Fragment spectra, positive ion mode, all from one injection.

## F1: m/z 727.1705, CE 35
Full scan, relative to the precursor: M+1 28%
302.1814 3
317.0443 100
318.1627 62 C22H22O2+•
359.0921 10 C22H15O5+
360.1531 5
461.1247 3
462.0941 2
479.0499 57 C13H19O19+
480.1586 53
547.1332 6
548.1444 7
565.0443 14 C23H17O17+ (C8H18O3 lost)
566.0226 17
Assignment: Ion C31H35O20+, likely [M+H]+ of C31H34O20; structure open. Class: Flavonoids. A better scan would help confirm this. Confidence 0.84. Elutes at 38.5 min.
Possible structures (probability): COc1cc(-c2oc3cc(OC4OC(CO)C(O)C(O)C4O)cc(O)c3c(=O)c2OC2OC(COC(=O)CC(=O)O)C(O)C(O)C2O)ccc1O as [M+H]+ (in silico) (0.08); COc1cc(-c2[o+]c3cc(O)cc(OC4OC(COC(=O)CC(=O)O)C(O)C(O)C4O)c3cc2OC2OC(CO)C(O)C(O)C2O)cc(O)c1O as [M]+ (0.03); not listed (0.89)

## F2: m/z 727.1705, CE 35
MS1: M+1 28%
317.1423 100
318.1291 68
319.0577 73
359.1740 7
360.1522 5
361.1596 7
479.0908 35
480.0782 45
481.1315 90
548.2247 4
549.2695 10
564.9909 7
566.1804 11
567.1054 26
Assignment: Ion formula C31H35O20+; adduct and structure open. A better scan would help confirm this. Elutes at 38.5 min.

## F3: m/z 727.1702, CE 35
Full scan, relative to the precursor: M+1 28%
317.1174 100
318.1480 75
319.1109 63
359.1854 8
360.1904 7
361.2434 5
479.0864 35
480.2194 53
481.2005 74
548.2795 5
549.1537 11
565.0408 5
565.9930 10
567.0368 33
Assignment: Ion formula C31H35O20+; adduct and structure open. A better scan would help confirm this. Elutes at 38.6 min.

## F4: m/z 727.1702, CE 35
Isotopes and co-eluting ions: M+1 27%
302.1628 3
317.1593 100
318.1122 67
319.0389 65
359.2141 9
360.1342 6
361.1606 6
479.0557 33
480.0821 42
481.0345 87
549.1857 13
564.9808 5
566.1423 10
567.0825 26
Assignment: Ion formula C31H35O20+; adduct and structure open. A better scan would help confirm this. Elutes at 38.6 min.

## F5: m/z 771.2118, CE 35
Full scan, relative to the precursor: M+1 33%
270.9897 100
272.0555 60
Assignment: Best ion formula, uncertain: C37H39O18+. A better scan would help confirm this. Elutes at 38.6 min.

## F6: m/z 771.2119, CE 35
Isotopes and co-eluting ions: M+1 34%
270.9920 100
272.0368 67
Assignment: Best ion formula, uncertain: C37H39O18+. A better scan would help confirm this. Elutes at 38.7 min.

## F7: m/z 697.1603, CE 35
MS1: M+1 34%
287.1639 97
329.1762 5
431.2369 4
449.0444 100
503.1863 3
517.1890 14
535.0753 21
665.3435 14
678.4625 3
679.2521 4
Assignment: Best ion formula, uncertain: C30H33O19+. A better scan would help confirm this. Elutes at 38.7 min.

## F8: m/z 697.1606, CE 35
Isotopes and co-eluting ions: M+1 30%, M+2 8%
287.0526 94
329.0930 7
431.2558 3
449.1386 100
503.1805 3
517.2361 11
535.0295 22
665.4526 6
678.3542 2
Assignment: Best ion formula, uncertain: C30H33O19+. A better scan would help confirm this. Elutes at 38.8 min.

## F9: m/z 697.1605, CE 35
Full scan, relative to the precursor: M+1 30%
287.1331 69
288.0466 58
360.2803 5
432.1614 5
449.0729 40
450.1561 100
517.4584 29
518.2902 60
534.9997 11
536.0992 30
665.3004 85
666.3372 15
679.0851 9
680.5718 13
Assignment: Best ion formula, uncertain: C30H33O19+. A better scan would help confirm this. Elutes at 38.8 min.

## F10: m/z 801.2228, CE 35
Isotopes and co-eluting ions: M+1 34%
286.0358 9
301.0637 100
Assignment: Ion C38H41O19+, likely [M]+ of C38H41O19; structure open. Class: Flavonoids. A better scan would help confirm this. Confidence 0.87. Elutes at 38.9 min.
Possible structures for C38H41O19 [M]+ (probability): COc1cc(C=CC(=O)OCC2OC(Oc3cc4c(OC5OC(CO)C(O)C(O)C5O)cc(O)cc4[o+]c3-c3ccc(O)c(OC)c3)C(O)C(O)C2O)ccc1O (in silico) (0.07); COc1cc(C=CC(=O)OCC2OC(OCC3OC(Oc4cc5c(O)cc(O)cc5[o+]c4-c4ccc(O)c(OC)c4)C(O)C(O)C3O)C(O)C(O)C2O)ccc1O (in silico) (0.03); not listed (0.90)

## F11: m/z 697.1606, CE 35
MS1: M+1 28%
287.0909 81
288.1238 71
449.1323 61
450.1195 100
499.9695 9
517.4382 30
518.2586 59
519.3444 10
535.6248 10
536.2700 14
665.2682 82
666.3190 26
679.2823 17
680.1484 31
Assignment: Best ion formula, uncertain: C30H33O19+. Some main peaks are unassigned, so the spectrum may be mixed. Elutes at 38.9 min.

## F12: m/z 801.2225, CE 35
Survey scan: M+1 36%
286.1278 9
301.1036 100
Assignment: Ion formula C38H41O19+; adduct and structure open. A better scan would help confirm this. Elutes at 38.9 min.

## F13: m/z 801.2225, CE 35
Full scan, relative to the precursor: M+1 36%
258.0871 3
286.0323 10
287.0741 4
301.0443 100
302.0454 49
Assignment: Ion formula C38H41O19+; adduct and structure open. A better scan would help confirm this. Some main peaks are unassigned, so the spectrum may be mixed. Elutes at 38.9 min.

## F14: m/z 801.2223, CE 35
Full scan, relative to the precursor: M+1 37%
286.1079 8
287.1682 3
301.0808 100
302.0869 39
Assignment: Ion formula C38H41O19+; adduct and structure open. A better scan would help confirm this. Some main peaks are unassigned, so the spectrum may be mixed. Elutes at 39.0 min.

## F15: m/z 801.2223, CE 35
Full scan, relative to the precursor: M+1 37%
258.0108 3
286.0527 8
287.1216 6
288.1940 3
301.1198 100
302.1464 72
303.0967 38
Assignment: Ion formula C38H41O19+; adduct and structure open. A better scan would help confirm this. Some main peaks are unassigned, so the spectrum may be mixed. Elutes at 39.0 min.

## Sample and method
Listed for the study as a whole: Petroselinum crispum, blank sample
Acquired on: LTQ-FT (Thermo Fisher Scientific)
Sample metadata: treatment: greenhouse grown, 34S labeled; organism: Petroselinum crispum; tissue: shoot; cultivar: Paramount
Data set: LC-MS analysis of parsley
Repository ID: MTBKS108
